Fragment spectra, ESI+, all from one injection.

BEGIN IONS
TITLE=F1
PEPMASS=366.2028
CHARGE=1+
60.0449 43 C2H6NO+
86.0966 109 C5H12N+
87.0554 109 C3H7N2O+
120.0811 361 C8H10N+
132.1022 45 C6H14NO2+
162.0915 98 C10H12NO+
173.1287 66 C8H17N2O2+
207.1132 999 C11H15N2O2+
208.1169 110
235.1079 156 C12H15N2O3+
END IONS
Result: C18H28N3O5+; most likely C18H27N3O5 as [M+H]+. No structure assigned. Class: Polypeptides. (p = 1.00). Eluted at 165 s.
Candidates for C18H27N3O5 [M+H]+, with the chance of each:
- 0.20 Ser-Phe-Leu, CC(C)CC(NC(=O)C(Cc1ccccc1)NC(=O)C(N)CO)C(=O)O
- 0.14 Ser-Phe-Ile, CCC(C)C(NC(=O)C(Cc1ccccc1)NC(=O)C(N)CO)C(=O)O
- 0.66 something else

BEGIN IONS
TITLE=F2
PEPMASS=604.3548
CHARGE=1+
70.0654 550
72.0811 459
84.0809 327
86.0965 798
87.0441 443 C4H7O2+
89.0598 999 C4H9O2+
99.0442 311 C5H7O2+
120.0810 450
129.1025 398
133.0863 656 C6H13O3+
END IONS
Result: Best ion formula, uncertain: C26H54NO14+. (p = 0.81). Eluted at 163 s.

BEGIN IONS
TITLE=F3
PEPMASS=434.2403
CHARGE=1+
70.0655 103 C4H8N+
72.0811 57 C4H10N+
84.0810 42 C5H10N+
86.0966 105 C5H12N+
120.0811 75 C8H10N+
122.0716 999 C6H8N3+
123.0749 65
173.1288 44 C8H17N2O2+
180.1023 91 C10H14NO2+
434.2402 132 C21H32N5O5+ precursor
END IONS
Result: C21H32N5O5+; most likely C21H31N5O5 as [M+H]+. No structure assigned. (p = 0.87). Eluted at 161 s.
Candidates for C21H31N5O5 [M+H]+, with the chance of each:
- 0.11 O=C1C(O)C2(CCCC2O)C(O)C(=O)N1CCCCN1CCN(c2ncccn2)CC1 (in silico)
- 0.89 something else

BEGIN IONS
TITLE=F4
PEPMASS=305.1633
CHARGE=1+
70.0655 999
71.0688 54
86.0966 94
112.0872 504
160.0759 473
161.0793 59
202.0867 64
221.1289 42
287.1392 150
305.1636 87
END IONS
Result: Small ions: 112.0872 C5H10N3+, 86.0966 C5H12N+, 70.0655 C4H8N+. No formula scored well. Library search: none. Eluted at 157 s.

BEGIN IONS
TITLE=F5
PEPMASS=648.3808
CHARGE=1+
70.0655 573
72.0811 258
86.0966 552
87.0441 334 C4H7O2+
89.0598 999 C4H9O2+
99.0442 423 C5H7O2+
120.0813 271
129.1026 140
133.0864 597 C6H13O3+
155.0705 172 C8H11O3+
END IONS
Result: Best ion formula, uncertain: C28H58NO15+. (p = 0.88). Eluted at 166 s.

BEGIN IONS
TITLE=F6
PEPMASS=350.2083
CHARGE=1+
86.0966 888 C5H12N+
120.0811 733 C8H10N+
121.0844 84
157.1337 999 C8H17N2O+
158.1368 86
158.1543 66 C9H20NO+
166.0865 168 C9H12NO2+
185.1290 209 C9H17N2O2+
191.1183 377 C11H15N2O+
219.1130 86 C12H15N2O2+
END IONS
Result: [M+H]+ of C18H27N3O4; a weak lead is Ala-Phe-Ile, CCC(C)C(NC(=O)C(Cc1ccccc1)NC(=O)C(C)N)C(=O)O or something close to it. (p = 0.51). Eluted at 162 s.
Candidates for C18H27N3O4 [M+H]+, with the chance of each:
- 0.16 Ala-Phe-Leu, CC(C)CC(NC(=O)C(Cc1ccccc1)NC(=O)C(C)N)C(=O)O
- 0.12 Ala-Phe-Ile, CCC(C)C(NC(=O)C(Cc1ccccc1)NC(=O)C(C)N)C(=O)O
- 0.72 something else

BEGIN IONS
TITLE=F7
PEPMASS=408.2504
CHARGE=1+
86.0966 983 C5H12N+
116.0709 129 C5H10NO2+
120.0811 797 C8H10N+
128.1074 371 C7H14NO+
136.0762 999 C8H10NO+
233.1652 130 C14H21N2O+
249.1238 150 C13H17N2O3+
249.1601 535 C14H21N2O2+
277.1551 160 C15H21N2O3+
287.1972 128 C14H27N2O4+
END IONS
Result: [M+H]+ of C21H33N3O5; a weak lead is Tyr-Leu-Ile, CCC(C)C(NC(=O)C(CC(C)C)NC(=O)C(N)Cc1ccc(O)cc1)C(=O)O or something close to it. (p = 0.52). Eluted at 171 s.

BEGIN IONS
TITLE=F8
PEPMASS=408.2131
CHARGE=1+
84.0446 119 C4H6NO+
86.0966 999 C5H12N+
120.0811 799 C8H10N+
132.1023 200 C6H14NO2+
136.0761 422 C8H10NO+
166.0865 465 C9H12NO2+
197.1290 239 C10H17N2O2+
215.1392 346 C10H19N2O3+
231.1131 133 C13H15N2O2+
249.1599 245 C14H21N2O2+
END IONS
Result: [M+H]+ of C20H29N3O6; a weak lead is Glu-Leu-Phe, CC(C)CC(NC(=O)C(N)CCC(=O)O)C(=O)NC(Cc1ccccc1)C(=O)O or something close to it. Class: Polypeptides. (p = 0.58). Eluted at 166 s.
Candidates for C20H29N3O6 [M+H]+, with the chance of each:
- 0.58 Glu-Leu-Phe, CC(C)CC(NC(=O)C(N)CCC(=O)O)C(=O)NC(Cc1ccccc1)C(=O)O
- 0.09 Glu-Ile-Phe, CCC(C)C(NC(=O)C(N)CCC(=O)O)C(=O)NC(Cc1ccccc1)C(=O)O
- 0.33 something else

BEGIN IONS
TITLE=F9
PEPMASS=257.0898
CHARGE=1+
84.0810 22 C5H10N+
168.0577 533 C12H8O+•
182.0639 27
184.0529 230 C12H8O2+•
186.0686 48
202.0635 23
212.1287 28
240.1146 22
257.0899 999 C12H14N2NaO3+ precursor
END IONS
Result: [M+Na]+ of C12H14N2O3; best candidate, uncertain: 4-(2-hydroxyethyl)-6,7-dimethyl-1H-quinoxaline-2,3-dione, Cc1cc2[nH]c(=O)c(=O)n(CCO)c2cc1C. This ion alone may not settle the call. (p = 0.51). Eluted at 165 s.

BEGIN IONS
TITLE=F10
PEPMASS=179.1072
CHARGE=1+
89.0599 111
91.0543 188 C7H7+
111.9686 191
119.0859 999 C9H11+
121.1015 291 C9H13+
132.0810 102
133.1016 330 C10H13+
137.0967 138 C9H13O+
161.0962 187 C11H13O+
179.1071 215 C11H15O2+ precursor
END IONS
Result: C11H15O2+; most likely C11H14O2 as [M+H]+. No structure assigned. (p = 0.84). Eluted at 160 s.

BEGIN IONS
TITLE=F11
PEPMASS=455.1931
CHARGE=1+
70.0655 793 C4H8N+
72.0812 235 C4H10N+
86.0966 711 C5H12N+
115.0505 529 C4H7N2O2+
120.0812 335 C8H10N+
132.0812 628 C9H10N+
187.0871 785 C11H11N2O+
229.1549 729 C11H21N2O3+
246.1240 999 C13H16N3O2+
274.1189 602 C14H16N3O3+
END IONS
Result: C23H27N4O6+; most likely C23H26N4O6 as [M+H]+. No structure assigned. (p = 0.80). Eluted at 160 s.
Candidates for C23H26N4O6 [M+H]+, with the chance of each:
- 0.26 NC(CO)C(=O)NC(Cc1c[nH]c2ccccc12)C(=O)NC(Cc1ccc(O)cc1)C(=O)O
- 0.74 something else

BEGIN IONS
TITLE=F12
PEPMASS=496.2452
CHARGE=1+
70.0655 825 C4H8N+
72.0811 381 C4H10N+
84.0810 414 C5H10N+
86.0966 999 C5H12N+
120.0811 322 C8H10N+
129.1025 233 C6H13N2O+
136.0762 503 C8H10NO+
173.0927 239 C7H13N2O3+
175.0395 241 C10H7O3+
496.2435 346 C27H34N3O6+ precursor
END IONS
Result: Best ion formula, uncertain: C27H34N3O6+. (p = 0.57). Eluted at 160 s.
Candidates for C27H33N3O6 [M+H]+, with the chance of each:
- 0.09 COc1c2ccc(c1OC)Oc1cc(ccc1O)C=CC(=O)NCCCNCCCCNC(=O)C=C2
- 0.05 COc1cc2cc(OC)c1C=CC(=O)NCCCCNCCCNC(=O)C=Cc1ccc(O)c(c1)O2
- 0.04 COc1cc2ccc1Oc1cc(cc(OC)c1O)C=CC(=O)NCCCCNCCCNC(=O)C=C2 (in silico)
- 0.82 something else

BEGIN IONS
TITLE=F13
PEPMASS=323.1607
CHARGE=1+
124.0761 229 C7H10NO+
136.0762 78 C8H10NO+
164.0708 999 C9H10NO2+
165.0742 98
182.0817 775 C9H12NO3+
183.0850 77
END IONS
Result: Best ion formula, uncertain: C16H23N2O5+. (p = 0.51). Eluted at 160 s.

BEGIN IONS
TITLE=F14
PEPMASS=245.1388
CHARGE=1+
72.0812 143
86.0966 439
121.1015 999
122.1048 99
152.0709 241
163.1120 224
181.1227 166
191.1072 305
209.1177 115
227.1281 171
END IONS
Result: Neutral losses: H2O to 227.1281, 2 H2O to 209.1177, 3 H2O to 191.1072, CH2O2 + H2O to 181.1227. Small ions: 121.1015 C9H13+, 86.0966 C5H12N+, 72.0812 C4H10N+. No formula scored well. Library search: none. Eluted at 156 s.

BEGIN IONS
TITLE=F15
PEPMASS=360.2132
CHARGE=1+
72.0811 155 C4H10N+
86.0966 904 C5H12N+
116.0709 135 C5H10NO2+
120.0811 135 C8H10N+
132.1023 150 C6H14NO2+
157.1337 132 C8H17N2O+
183.1133 141 C9H15N2O2+
201.1240 999 C9H17N2O3+
203.1219 208
229.1185 204 C10H17N2O4+
END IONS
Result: [M+H]+ of C16H29N3O6; a weak lead is Asp-Leu-Ile, CCC(C)C(NC(=O)C(CC(C)C)NC(=O)C(N)CC(=O)O)C(=O)O or something close to it. Class: Polypeptides. (p = 0.51). Eluted at 156 s.
Candidates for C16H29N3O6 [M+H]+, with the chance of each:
- 0.11 Asp-Ile-Ile, CCC(C)C(NC(=O)C(NC(=O)C(N)CC(=O)O)C(C)CC)C(=O)O
- 0.08 Asp-Leu-Ile, CCC(C)C(NC(=O)C(CC(C)C)NC(=O)C(N)CC(=O)O)C(=O)O
- 0.07 Asp-Leu-Leu, CC(C)CC(NC(=O)C(CC(C)C)NC(=O)C(N)CC(=O)O)C(=O)O
- 0.07 Asp-Ile-Leu, CCC(C)C(NC(=O)C(N)CC(=O)O)C(=O)NC(CC(C)C)C(=O)O
- 0.67 something else

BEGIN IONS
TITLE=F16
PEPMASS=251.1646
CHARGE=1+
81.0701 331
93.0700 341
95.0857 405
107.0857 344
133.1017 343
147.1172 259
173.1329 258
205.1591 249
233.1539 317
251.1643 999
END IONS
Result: Neutral losses: H2O to 233.1539, CH2O2 to 205.1591. Small ions: 173.1329 C13H17+, 147.1172 C11H15+, 133.1017 C10H13+, 107.0857 C8H11+, 95.0857 C7H11+, 93.0700 C7H9+, 81.0701 C6H9+. No formula scored well. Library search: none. Eluted at 159 s.

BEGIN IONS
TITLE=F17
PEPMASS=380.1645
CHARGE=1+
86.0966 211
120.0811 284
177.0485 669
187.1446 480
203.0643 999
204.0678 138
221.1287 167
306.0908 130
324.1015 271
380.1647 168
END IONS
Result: Neutral losses: C4H8 to 324.1015. Tentative formulas, best first: C18H26N3O4S+ (89% of fragment height). The first would be C18H25N3O4S as [M+H]+. If C18H26N3O4S+: main product ions: 324.1015 C14H18N3O4S+, 306.0908 C14H16N3O3S+, 221.1287 C12H17N2O2+, 203.0643 C11H11N2S+, 187.1446 C9H19N2O2+, 177.0485 C9H9N2S+, 120.0811 C8H10N+, 86.0966 C5H12N+. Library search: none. Eluted at 159 s.

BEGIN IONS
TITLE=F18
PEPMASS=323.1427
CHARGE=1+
177.0484 999 C9H9N2S+
178.0325 41 C9H8NOS+
178.0519 98
203.0643 120 C11H11N2S+
249.0694 244 C12H13N2O2S+
250.0727 40
267.0799 370 C12H15N2O3S+
268.0834 48
323.1426 207 C16H23N2O3S+ precursor
END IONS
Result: C16H23N2O3S+; most likely C16H22N2O3S as [M+H]+. No structure assigned. (p = 0.76). Eluted at 170 s.

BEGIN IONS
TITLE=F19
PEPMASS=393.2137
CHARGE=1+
86.0966 295 C5H12N+
120.0811 999 C8H10N+
130.0656 228 C9H8N+
149.0236 114 C8H5O3+
175.0870 190 C10H11N2O+
182.0640 205
200.1399 108 C9H18N3O2+
217.0973 205 C12H13N2O2+
234.1239 659 C12H16N3O2+
262.1190 123 C13H16N3O3+
END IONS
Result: [M+H]+ of C19H28N4O5; a weak lead is Asn-Phe-Leu, CC(C)CC(NC(=O)C(Cc1ccccc1)NC(=O)C(N)CC(N)=O)C(=O)O or something close to it. Class: Polypeptides. (p = 0.52). Eluted at 164 s.
Candidates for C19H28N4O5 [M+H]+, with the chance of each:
- 0.32 Asn-Phe-Leu, CC(C)CC(NC(=O)C(Cc1ccccc1)NC(=O)C(N)CC(N)=O)C(=O)O
- 0.09 Asn-Phe-Ile, CCC(C)C(NC(=O)C(Cc1ccccc1)NC(=O)C(N)CC(N)=O)C(=O)O
- 0.59 something else

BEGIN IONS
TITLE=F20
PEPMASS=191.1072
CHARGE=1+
105.0702 81 C8H9+
119.0495 183 C8H7O+
131.0860 118 C10H11+
133.1016 671 C10H13+
145.1015 65 C11H13+
146.0604 999
147.1172 101 C11H15+
163.1119 74 C11H15O+
164.1074 73
174.0553 71
END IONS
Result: Composition C12H15O2+; not identified further. A better scan would help confirm this. (p = 0.93). Eluted at 157 s.

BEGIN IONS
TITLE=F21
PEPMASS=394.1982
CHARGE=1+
70.0655 99 C4H8N+
86.0966 440 C5H12N+
120.0811 318 C8H10N+
141.1028 83 C7H13N2O+
166.0865 200 C9H12NO2+
183.1134 79 C9H15N2O2+
201.1240 999 C9H17N2O3+
202.1273 98
229.1185 115 C10H17N2O4+
235.1078 86 C12H15N2O3+
END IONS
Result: [M+H]+ of C19H27N3O6; a weak lead is Asp-Ile-Phe, CCC(C)C(NC(=O)C(N)CC(=O)O)C(=O)NC(Cc1ccccc1)C(=O)O or something close to it. Class: Polypeptides. (p = 0.50). Eluted at 171 s.
Candidates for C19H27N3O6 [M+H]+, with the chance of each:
- 0.50 Asp-Ile-Phe, CCC(C)C(NC(=O)C(N)CC(=O)O)C(=O)NC(Cc1ccccc1)C(=O)O
- 0.07 Asp-Leu-Phe, CC(C)CC(NC(=O)C(N)CC(=O)O)C(=O)NC(Cc1ccccc1)C(=O)O
- 0.43 something else

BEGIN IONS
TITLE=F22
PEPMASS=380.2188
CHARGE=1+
86.0966 768 C5H12N+
120.0811 719 C8H10N+
121.0651 999 C8H9O+
138.0918 281 C8H12NO+
176.1074 287 C11H14NO+
187.1446 812 C9H19N2O2+
215.1393 235 C10H19N2O3+
221.1288 409 C12H17N2O2+
249.1236 205 C13H17N2O3+
267.1681 250
END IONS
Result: C19H30N3O5+; most likely C19H29N3O5 as [M+H]+. No structure assigned. A better scan would help confirm this. (p = 0.79). Eluted at 167 s.
Candidates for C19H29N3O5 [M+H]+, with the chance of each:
- 0.27 Ile-Thr-Phe, CCC(C)C(N)C(=O)NC(C(=O)NC(Cc1ccccc1)C(=O)O)C(C)O
- 0.06 Leu-Thr-Phe, CC(C)CC(N)C(=O)NC(C(=O)NC(Cc1ccccc1)C(=O)O)C(C)O
- 0.67 something else

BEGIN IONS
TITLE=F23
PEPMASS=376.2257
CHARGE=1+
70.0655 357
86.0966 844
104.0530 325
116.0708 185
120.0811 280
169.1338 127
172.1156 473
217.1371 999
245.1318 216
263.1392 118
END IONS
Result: Small ions: 169.1338 C9H17N2O+, 120.0811 C8H10N+, 116.0708 C5H10NO2+, 86.0966 C5H12N+, 70.0655 C4H8N+. No formula scored well. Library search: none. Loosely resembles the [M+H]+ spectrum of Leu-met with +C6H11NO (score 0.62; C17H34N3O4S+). Eluted at 167 s.

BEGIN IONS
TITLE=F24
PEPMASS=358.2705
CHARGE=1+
86.0966 999 C5H12N+
87.0999 54
199.1812 480 C11H23N2O+
200.1846 53
227.1756 165 C12H23N2O2+
245.1864 47 C12H25N2O3+
END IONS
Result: C18H36N3O4+; most likely C18H35N3O4 as [M+H]+. No structure assigned. (p = 0.99). Eluted at 168 s.
Candidates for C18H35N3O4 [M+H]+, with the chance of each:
- 0.15 Leu-leu-leu, CC(C)CC(N)C(=O)NC(CC(C)C)C(=O)NC(CC(C)C)C(=O)O
- 0.04 Ile-Ile-Ile, CCC(C)C(N)C(=O)NC(C(=O)NC(C(=O)O)C(C)CC)C(C)CC
- 0.81 something else

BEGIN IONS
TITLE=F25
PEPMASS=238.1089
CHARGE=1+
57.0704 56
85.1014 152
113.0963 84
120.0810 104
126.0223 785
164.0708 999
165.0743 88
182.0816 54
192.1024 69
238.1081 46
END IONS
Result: Small ions: 120.0810 C8H10N+, 113.0963 C7H13O+, 85.1014 C6H13+, 57.0704 C4H9+. No formula scored well. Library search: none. Eluted at 165 s.

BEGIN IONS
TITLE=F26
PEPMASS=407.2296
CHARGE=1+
83.0605 172 C4H7N2+
86.0966 999 C5H12N+
120.0810 807 C8H10N+
132.1022 309 C6H14NO2+
133.0651 287 C9H9O+
166.0865 456 C9H12NO2+
196.1450 282 C10H18N3O+
197.1290 213 C10H17N2O2+
230.1289 207 C13H16N3O+
231.1130 233 C13H15N2O2+
END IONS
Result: [M+H]+ of C20H30N4O5; a weak lead is Gln-Leu-Phe, CC(C)CC(NC(=O)C(N)CCC(N)=O)C(=O)NC(Cc1ccccc1)C(=O)O or something close to it. Class: Polypeptides. (p = 0.52). Eluted at 163 s.

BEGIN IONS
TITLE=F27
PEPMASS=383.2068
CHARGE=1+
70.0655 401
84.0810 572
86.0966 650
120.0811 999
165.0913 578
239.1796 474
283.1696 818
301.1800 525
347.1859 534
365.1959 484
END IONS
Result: Neutral losses: H2O to 365.1959, 2 H2O to 347.1859. Small ions: 120.0811 C8H10N+, 86.0966 C5H12N+, 84.0810 C5H10N+, 70.0655 C4H8N+. No formula scored well. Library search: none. Eluted at 157 s.

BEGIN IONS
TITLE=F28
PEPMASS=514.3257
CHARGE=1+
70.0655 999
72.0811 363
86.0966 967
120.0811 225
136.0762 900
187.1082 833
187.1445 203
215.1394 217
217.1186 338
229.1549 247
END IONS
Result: Small ions: 136.0762 C8H10NO+, 120.0811 C8H10N+, 86.0966 C5H12N+, 72.0811 C4H10N+, 70.0655 C4H8N+. Tentative formulas, best first: C27H45N3NaO5+ (97% of fragment height). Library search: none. Eluted at 158 s.

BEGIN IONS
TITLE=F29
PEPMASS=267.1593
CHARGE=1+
115.0756 633 C6H11O2+
119.0858 613 C9H11+
145.1015 761 C11H13+
146.0604 999
159.1170 767 C12H15+
163.1118 659 C11H15O+
203.1435 820 C14H19O+
212.0744 578
221.1538 570 C14H21O2+
231.1382 565 C15H19O2+
END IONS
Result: Composition C15H23O4+; not identified further. (p = 1.00). Eluted at 167 s.

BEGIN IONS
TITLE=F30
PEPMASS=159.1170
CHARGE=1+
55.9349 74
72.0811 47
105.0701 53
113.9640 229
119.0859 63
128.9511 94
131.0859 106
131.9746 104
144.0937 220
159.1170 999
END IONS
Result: Composition C12H15+; not identified further. May be an in-source fragment. Eluted at 169 s.

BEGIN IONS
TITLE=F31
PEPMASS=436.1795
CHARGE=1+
70.0655 205 C4H8N+
86.0966 335 C5H12N+
120.0811 247 C8H10N+
149.0838 283 C9H11NO+•
165.0549 352 C9H9O3+
180.0481 539 C9H10NOS+
181.0561 681 C9H11NOS+•
362.1059 999 C18H20NO5S+
363.1094 228
436.1785 235 C22H30NO6S+ precursor
END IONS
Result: Best ion formula, uncertain: C22H30NO6S+. (p = 0.68). Eluted at 166 s.

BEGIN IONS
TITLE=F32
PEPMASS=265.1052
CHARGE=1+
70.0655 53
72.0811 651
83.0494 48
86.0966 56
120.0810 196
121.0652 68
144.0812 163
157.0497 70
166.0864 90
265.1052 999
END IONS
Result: Small ions: 157.0497 C7H9O4+, 144.0812 C10H10N+, 121.0652 C8H9O+, 120.0810 C8H10N+, 86.0966 C5H12N+, 83.0494 C5H7O+, 72.0811 C4H10N+, 70.0655 C4H8N+. No formula scored well. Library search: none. Eluted at 159 s.

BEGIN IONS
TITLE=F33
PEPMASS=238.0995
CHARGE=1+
71.0733 60
72.0811 59 C4H10N+
126.0223 58
131.0733 92 C9H9N+•
139.0314 106 C8H8Cl+
164.0708 124
166.0421 75 C9H9ClN+
167.0500 141 C9H10ClN+•
220.1333 95
238.0994 999 C13H17ClNO+ precursor
END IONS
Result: Composition C13H17ClNO+; not identified further. (p = 0.99). Eluted at 158 s.
Candidates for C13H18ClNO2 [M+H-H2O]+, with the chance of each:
- 0.30 hydroxybupropion, CC(NC(C)(C)CO)C(=O)c1cccc(Cl)c1
- 0.21 Radafaxine, CC1NC(C)(C)COC1(O)c1cccc(Cl)c1
- 0.03 CC(NC(C)(C)CO)C(=O)c1ccc(Cl)cc1 (in silico)
- 0.46 something else

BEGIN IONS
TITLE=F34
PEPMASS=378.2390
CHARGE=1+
72.0811 414 C4H10N+
86.0966 999 C5H12N+
120.0811 668 C8H10N+
138.0666 142 C6H8N3O+
176.1074 95 C11H14NO+
185.1653 569 C10H21N2O+
213.1602 177 C11H21N2O2+
233.1652 214 C14H21N2O+
304.1006 109
327.0867 84
END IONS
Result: [M+H]+ of C20H31N3O4; a weak lead is Val-Ile-Phe, CCC(C)C(NC(=O)C(N)C(C)C)C(=O)NC(Cc1ccccc1)C(=O)O or something close to it. Class: Polypeptides. (p = 0.52). Eluted at 170 s.
Candidates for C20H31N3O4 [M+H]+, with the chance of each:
- 0.19 Val-Leu-Phe, CC(C)CC(NC(=O)C(N)C(C)C)C(=O)NC(Cc1ccccc1)C(=O)O
- 0.08 Val-Ile-Phe, CCC(C)C(NC(=O)C(N)C(C)C)C(=O)NC(Cc1ccccc1)C(=O)O
- 0.73 something else

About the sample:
Species: Homo sapiens
MS platform: Q Exactive
Preparation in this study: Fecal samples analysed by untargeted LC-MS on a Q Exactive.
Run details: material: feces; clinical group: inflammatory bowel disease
Title: IBD Stool Samples Metabolomics
MassIVE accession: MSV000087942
